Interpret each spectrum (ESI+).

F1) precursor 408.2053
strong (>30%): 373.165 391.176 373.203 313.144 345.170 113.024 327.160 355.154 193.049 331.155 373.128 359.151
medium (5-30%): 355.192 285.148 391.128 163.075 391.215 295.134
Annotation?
Low-mass fragments fit 113.024 C5H5O3+. RT = 4.2 min

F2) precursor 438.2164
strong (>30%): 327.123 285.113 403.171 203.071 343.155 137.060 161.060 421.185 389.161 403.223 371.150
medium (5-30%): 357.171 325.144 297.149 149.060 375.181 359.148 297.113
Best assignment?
Unknown. RT = 4.5 min

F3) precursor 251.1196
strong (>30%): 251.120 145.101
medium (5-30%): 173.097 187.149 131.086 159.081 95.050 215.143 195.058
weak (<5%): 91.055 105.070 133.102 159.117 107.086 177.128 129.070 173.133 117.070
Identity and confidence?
Mass differences fit HCl to 215.143, C4H8 to 195.058. Fragments: 173.097 C12H13O+, 145.101 C11H13+. Best ion formula, uncertain: C15H20ClO+. Estimated probability 0.77. RT = 6.4 min

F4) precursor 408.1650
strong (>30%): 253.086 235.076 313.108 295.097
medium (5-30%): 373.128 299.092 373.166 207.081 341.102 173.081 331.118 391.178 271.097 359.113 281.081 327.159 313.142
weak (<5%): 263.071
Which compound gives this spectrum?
Mass differences fit H2O + NH3 to 373.128. Peaks explained: 373.128 C20H21O7+, 313.108 C18H17O5+, 299.092 C17H15O5+, 295.097 C18H15O4+. Likely formula C20H22O8 ([M+NH4]+, ion C20H26NO8+). Much of the strong signal is not assigned to this ion. RT = 4.0 min

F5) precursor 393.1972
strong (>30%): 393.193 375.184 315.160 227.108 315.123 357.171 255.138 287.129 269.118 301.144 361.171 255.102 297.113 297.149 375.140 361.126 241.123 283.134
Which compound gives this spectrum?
Likely metal adduct ion. Estimated probability 0.52. RT = 4.1 min

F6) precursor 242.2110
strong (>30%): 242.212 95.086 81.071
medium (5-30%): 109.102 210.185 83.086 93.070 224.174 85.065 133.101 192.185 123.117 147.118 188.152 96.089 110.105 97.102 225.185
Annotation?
Mass differences fit NH3 to 225.185, CH4O to 210.185. Fragments: 210.185 C13H24NO+, 109.102 C8H13+, 95.086 C7H11+, 81.071 C6H9+. Likely formula C14H27NO2 ([M+H]+, ion C14H28NO2+). Estimated probability 0.82. RT = 5.1 min.
Candidates for C14H27NO2 [M+H]+, with the chance of each: methyl (Z)-13-aminotridec-8-enoate, COC(=O)CCCCCCC=CCCCCN 0.42; other 0.58

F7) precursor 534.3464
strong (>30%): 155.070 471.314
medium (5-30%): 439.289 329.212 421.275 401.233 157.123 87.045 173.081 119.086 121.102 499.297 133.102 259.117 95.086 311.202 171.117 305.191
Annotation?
Likely formula C30H44O7 ([M+NH4]+, ion C30H48NO7+). This scan alone may not settle the call. Estimated probability 0.87. RT = 5.5 min

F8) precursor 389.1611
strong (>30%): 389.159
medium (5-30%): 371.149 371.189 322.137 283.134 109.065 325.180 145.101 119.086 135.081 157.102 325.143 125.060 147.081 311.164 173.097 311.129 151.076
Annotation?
Peaks explained: 371.149 C21H23O6+, 283.134 C18H19O3+, 109.065 C7H9O+. Best ion formula, uncertain: C21H25O7+. Estimated probability 0.82. RT = 4.0 min

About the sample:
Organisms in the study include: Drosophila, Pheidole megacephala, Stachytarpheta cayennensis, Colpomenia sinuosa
Instrument: Q Exactive
Preparation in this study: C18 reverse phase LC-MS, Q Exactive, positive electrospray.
Extract: methanol (100%)
Latitude and longitude as deposited: 21.63 N, 158.04 W
Method: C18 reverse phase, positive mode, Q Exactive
Material: seawater dissolved organic matter
Title: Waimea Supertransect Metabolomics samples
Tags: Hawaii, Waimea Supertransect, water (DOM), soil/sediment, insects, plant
